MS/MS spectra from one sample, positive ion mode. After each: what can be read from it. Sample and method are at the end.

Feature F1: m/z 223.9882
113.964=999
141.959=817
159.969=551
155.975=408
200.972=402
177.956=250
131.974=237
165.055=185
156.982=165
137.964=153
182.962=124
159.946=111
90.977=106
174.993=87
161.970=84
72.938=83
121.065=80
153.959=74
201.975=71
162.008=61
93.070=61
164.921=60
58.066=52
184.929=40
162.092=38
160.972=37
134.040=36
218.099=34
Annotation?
Reads as inorganic or metal-containing ion. (p = 0.80). RT 130 s.

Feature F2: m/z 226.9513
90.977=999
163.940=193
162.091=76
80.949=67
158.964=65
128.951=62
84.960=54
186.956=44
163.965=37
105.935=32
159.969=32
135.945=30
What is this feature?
Reads as inorganic or metal-containing ion. (p = 0.80). RT 130 s.

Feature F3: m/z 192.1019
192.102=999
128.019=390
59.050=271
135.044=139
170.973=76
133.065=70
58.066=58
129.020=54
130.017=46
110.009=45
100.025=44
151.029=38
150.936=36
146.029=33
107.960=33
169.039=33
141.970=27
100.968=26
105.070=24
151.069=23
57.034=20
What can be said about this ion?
Ion formula probably C11H14NO2+. A better scan would help confirm this. RT 129 s.

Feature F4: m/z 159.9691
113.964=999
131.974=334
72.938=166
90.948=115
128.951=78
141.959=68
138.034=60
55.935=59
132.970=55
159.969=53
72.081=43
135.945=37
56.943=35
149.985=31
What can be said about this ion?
Reads as inorganic or metal-containing ion. (p = 0.80). RT 132 s.

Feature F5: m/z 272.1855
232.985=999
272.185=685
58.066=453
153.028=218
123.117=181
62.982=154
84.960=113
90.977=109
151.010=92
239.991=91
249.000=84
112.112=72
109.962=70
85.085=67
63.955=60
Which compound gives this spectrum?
Ion formula C14H26NO4+; adduct and structure open. A better scan would help confirm this. Some main peaks are unassigned, so the spectrum may be mixed. RT 134 s.

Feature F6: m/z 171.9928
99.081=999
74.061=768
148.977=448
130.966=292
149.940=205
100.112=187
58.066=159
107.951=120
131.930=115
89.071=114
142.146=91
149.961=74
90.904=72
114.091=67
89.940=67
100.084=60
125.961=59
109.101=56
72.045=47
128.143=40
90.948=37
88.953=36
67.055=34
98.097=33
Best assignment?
Reads as inorganic or metal-containing ion. A better scan would help confirm this. (p = 0.78). RT 127 s.

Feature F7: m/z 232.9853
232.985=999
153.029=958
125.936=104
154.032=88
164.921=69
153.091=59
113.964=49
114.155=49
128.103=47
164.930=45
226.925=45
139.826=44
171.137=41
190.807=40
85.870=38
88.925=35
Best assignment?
Mass differences fit SO3 to 153.029. No formula scored well. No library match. RT 134 s.

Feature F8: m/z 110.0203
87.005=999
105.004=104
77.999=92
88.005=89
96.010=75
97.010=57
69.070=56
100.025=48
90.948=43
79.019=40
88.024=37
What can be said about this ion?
Reads as magnesium adduct ion (MgC2H4N3O+). A better scan would help confirm this. (p = 0.89). RT 131 s.

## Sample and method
Sample origin: Homo sapiens
Acquired on: Q Exactive
Material: blood plasma
Title: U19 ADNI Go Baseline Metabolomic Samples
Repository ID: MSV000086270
